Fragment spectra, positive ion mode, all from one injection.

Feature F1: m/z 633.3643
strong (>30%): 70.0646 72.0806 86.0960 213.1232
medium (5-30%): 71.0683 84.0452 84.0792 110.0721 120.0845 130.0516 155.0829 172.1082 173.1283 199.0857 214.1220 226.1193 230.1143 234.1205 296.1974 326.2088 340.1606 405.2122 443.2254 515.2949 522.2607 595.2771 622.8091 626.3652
Low-mass fragments fit 172.1082 C7H14N3O2+, 86.0960 C5H12N+, 72.0806 C4H10N+, 70.0646 C4H8N+. Possible markers: 86.0960 (leucine or isoleucine immonium), 70.0646 (proline immonium). tR 9.9 min.

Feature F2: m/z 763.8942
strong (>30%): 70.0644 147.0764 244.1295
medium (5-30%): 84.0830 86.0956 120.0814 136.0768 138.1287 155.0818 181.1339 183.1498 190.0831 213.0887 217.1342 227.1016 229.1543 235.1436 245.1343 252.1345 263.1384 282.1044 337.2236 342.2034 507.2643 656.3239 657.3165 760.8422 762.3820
Low-mass fragments fit 155.0818 C7H11N2O2+, 147.0764 C5H11N2O3+, 120.0814 C8H10N+. tR 9.9 min.

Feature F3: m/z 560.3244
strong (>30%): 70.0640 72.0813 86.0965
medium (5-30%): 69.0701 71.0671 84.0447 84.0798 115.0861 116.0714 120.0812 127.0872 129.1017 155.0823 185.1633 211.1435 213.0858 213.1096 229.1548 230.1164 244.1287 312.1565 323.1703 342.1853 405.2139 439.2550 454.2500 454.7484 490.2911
Low-mass fragments fit 127.0872 C6H11N2O+, 120.0812 C8H10N+, 115.0861 C5H11N2O+, 86.0965 C5H12N+, 84.0447 C4H6NO+, 72.0813 C4H10N+, 69.0701 C5H9+. Possible markers: 86.0965 (leucine or isoleucine immonium). tR 10.0 min.

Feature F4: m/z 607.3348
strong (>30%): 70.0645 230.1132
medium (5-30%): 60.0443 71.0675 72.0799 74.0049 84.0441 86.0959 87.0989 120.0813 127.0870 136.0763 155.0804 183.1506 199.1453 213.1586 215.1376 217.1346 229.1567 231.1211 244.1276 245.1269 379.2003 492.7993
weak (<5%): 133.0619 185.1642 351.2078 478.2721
Low-mass fragments fit 136.0763 C8H10NO+, 127.0870 C6H11N2O+, 120.0813 C8H10N+, 86.0959 C5H12N+, 84.0441 C4H6NO+, 60.0443 C2H6NO+. Possible markers: 136.0763 (tyrosine immonium), 86.0959 (leucine or isoleucine immonium). tR 9.9 min.

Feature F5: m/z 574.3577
strong (>30%): 70.0644 [C4H8N+] 574.3565 [C28H49N5NaO6+ precursor]
medium (5-30%): 72.0813 [C4H10N+] 86.0961 [C5H12N+] 98.0600 [C5H8NO+] 110.0721 [C5H8N3+] 116.0717 120.0813 [C8H10N+] 169.1320 [C7H18N2NaO+] 197.1282 [C10H17N2O2+] 229.1569 [C14H22NaO+]
weak (<5%): 111.0549 [C5H7N2O+] 126.0560 155.0818 [C7H11N2O2+] 156.0925 187.1091 [C11H16NaO+] 223.1450 241.0794 [C8H14N2NaO5+] 251.1364 [C11H20N2NaO3+] 318.2131 [C13H28N5O4+] 337.2247 341.1821 [C15H25N4O5+] 344.1846 460.2906 461.2790 473.2716 474.2796 556.3605
Likely formula C28H49N5O6 ([M+Na]+, ion C28H49N5NaO6+). Another ion of the same compound would help confirm this. tR 10.0 min.

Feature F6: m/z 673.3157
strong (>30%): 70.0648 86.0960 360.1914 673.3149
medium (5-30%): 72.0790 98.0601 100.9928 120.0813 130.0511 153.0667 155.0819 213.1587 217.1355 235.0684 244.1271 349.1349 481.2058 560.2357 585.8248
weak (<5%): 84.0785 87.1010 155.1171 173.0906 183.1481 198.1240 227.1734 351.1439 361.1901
Low-mass fragments fit 155.0819 C7H11N2O2+, 120.0813 C8H10N+, 98.0601 C5H8NO+, 86.0960 C5H12N+, 70.0648 C4H8N+. Possible markers: 120.0813 (phenylalanine immonium), 86.0960 (leucine or isoleucine immonium), 70.0648 (proline immonium). tR 9.9 min.

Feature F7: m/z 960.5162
strong (>30%): 70.0649 [C4H8N+] 215.1391 [C10H19N2O3+] 454.2643 [C20H40NO10+] 960.5187 [C49H70N9O11+ precursor]
medium (5-30%): 155.0817 [C7H11N2O2+] 169.1320 183.1495 [C10H19N2O+] 186.1247 [C8H16N3O2+] 198.1248 211.1466 213.1216 217.1319 226.1177 [C8H14N6O2+•] 245.1279 [C14H17N2O2+] 252.1336 [C12H18N3O3+] 268.1646 284.1262 [C13H14N7O+] 300.1885 308.2009 [C21H26NO+] 316.1837 340.1612 365.2191 399.2029 455.2675 557.2927 851.9576 853.4770 [C47H63N7O8+•] 860.4154
Ion formula probably C49H70N9O11+. The call may need more than this one scan. tR 9.9 min.

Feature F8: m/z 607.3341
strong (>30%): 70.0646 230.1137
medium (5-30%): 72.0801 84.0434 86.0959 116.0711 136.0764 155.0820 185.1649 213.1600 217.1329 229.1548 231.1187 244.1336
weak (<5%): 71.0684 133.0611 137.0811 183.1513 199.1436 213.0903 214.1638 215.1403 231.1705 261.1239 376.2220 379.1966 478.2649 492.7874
Low-mass fragments fit 155.0820 C7H11N2O2+, 136.0764 C8H10NO+, 116.0711 C5H10NO2+, 86.0959 C5H12N+, 70.0646 C4H8N+. Possible markers: 86.0959 (leucine or isoleucine immonium), 70.0646 (proline immonium). tR 9.9 min.

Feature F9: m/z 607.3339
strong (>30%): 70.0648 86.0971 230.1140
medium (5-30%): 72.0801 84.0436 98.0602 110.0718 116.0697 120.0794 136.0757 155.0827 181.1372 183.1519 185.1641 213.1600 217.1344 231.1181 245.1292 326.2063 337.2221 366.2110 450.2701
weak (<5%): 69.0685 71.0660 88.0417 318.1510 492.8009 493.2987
Low-mass fragments fit 136.0757 C8H10NO+, 98.0602 C5H8NO+, 86.0971 C5H12N+, 70.0648 C4H8N+. Possible markers: 86.0971 (leucine or isoleucine immonium), 70.0648 (proline immonium). tR 9.9 min.

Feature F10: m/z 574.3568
strong (>30%): 70.0648 [C4H8N+] 120.0805 [C8H10N+] 574.3568 [C28H49N5NaO6+ precursor]
medium (5-30%): 71.0679 72.0805 [C4H10N+] 84.0785 86.0956 [C5H12N+] 98.0610 [C5H8NO+] 116.0713 [C5H10NO2+] 142.0883 147.1114 169.1344 [C9H17N2O+] 197.1279 [C10H17N2O2+] 200.1422 211.1439 [C11H19N2O2+] 215.1385 [C10H19N2O3+] 229.1537 243.1290 244.1285 247.1429 [C12H17N5O+•] 348.1905 364.2237 437.7059 450.1815 461.2722 [C22H38N4NaO5+ loss of C6H11NO] 473.2781 [C25H37N4O5+ loss of C3H12NNaO] 474.2792 495.5303
Likely formula C28H49N5O6 ([M+Na]+, ion C28H49N5NaO6+). Another ion of the same compound would help confirm this. tR 10.0 min.

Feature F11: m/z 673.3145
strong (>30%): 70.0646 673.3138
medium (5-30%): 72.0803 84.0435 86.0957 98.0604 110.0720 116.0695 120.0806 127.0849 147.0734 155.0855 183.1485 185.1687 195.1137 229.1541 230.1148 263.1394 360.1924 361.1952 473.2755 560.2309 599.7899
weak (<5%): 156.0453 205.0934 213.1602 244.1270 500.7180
Low-mass fragments fit 155.0855 C12H11+, 120.0806 C8H10N+, 98.0604 C5H8NO+, 72.0803 C4H10N+, 70.0646 C4H8N+. Possible markers: 70.0646 (proline immonium). tR 9.9 min.

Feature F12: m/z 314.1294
strong (>30%): 182.0841 [C12H10N2+•]
medium (5-30%): 57.0574 70.0658 [C4H8N+] 95.0483 [C6H7O+] 114.0455 127.0578 137.0971 138.0554 142.0649 [C10H8N+ loss of C10H8N2O] 154.0644 [C11H8N+ loss of C9H8N2O] 155.0744 161.9507 180.0637 181.0752 [C12H9N2+ loss of C8H7NO] 183.0872 298.0045 314.1296 [C20H16N3O+ precursor]
weak (<5%): 70.0748 107.0482 118.0640 128.0535 133.9579 155.0585 163.0392 169.0768 [C11H9N2+ loss of C9H7NO] 172.0731 188.0688 244.1465
Tentatively 3-(9H-pyrido[3,4-b]indol-1-ylmethyl)-1,3-dihydroindol-2-one, O=C1Nc2ccccc2C1Cc1nccc2c1[nH]c1ccccc12 (C20H15N3O, [M+H]+). A better scan would help confirm this. tR 9.9 min.
Chance of each structure for C20H15N3O [M+H]+: 3-(9H-pyrido[3,4-b]indol-1-ylmethyl)-1,3-dihydroindol-2-one, O=C1Nc2ccccc2C1Cc1nccc2c1[nH]c1ccccc12 (58%); not listed (42%)

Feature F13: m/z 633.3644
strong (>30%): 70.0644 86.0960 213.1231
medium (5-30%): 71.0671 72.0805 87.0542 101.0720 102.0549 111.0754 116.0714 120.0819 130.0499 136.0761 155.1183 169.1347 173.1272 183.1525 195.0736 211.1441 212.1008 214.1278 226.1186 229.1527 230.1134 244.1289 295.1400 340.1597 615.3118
Low-mass fragments fit 155.1183 C8H15N2O+, 136.0761 C8H10NO+, 130.0499 C5H8NO3+, 102.0549 C4H8NO2+, 86.0960 C5H12N+, 72.0805 C4H10N+. Possible markers: 86.0960 (leucine or isoleucine immonium). tR 9.9 min.

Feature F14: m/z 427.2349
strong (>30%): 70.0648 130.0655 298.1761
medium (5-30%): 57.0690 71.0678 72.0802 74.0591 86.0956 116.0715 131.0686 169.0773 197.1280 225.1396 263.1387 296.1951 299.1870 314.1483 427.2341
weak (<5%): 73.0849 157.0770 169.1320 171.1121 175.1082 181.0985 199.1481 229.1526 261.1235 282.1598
Low-mass fragments fit 130.0655 C9H8N+, 72.0802 C4H10N+, 70.0648 C4H8N+. Possible markers: 130.0655 (indole methylene), 70.0648 (proline immonium). tR 10.0 min.

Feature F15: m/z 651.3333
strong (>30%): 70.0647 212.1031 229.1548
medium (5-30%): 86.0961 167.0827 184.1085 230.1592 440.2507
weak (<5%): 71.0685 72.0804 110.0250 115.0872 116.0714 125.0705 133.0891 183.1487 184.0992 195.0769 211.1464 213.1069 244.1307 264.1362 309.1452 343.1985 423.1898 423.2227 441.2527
Low-mass fragments fit 86.0961 C5H12N+, 70.0647 C4H8N+. Possible markers: 70.0647 (proline immonium). tR 9.9 min.

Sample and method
Organism or sample type: Pseudomonas aeruginosa
Instrument: timsTOF Pro
Study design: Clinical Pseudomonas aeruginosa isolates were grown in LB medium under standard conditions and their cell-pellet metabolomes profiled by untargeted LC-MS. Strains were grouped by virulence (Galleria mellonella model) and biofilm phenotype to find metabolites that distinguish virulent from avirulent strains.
Extract: methanol
Strain: isolate ESP067
Method: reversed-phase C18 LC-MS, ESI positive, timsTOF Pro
Time: grown to OD600 about 2
Material: bacterial cell pellet
Medium: LB medium
Title: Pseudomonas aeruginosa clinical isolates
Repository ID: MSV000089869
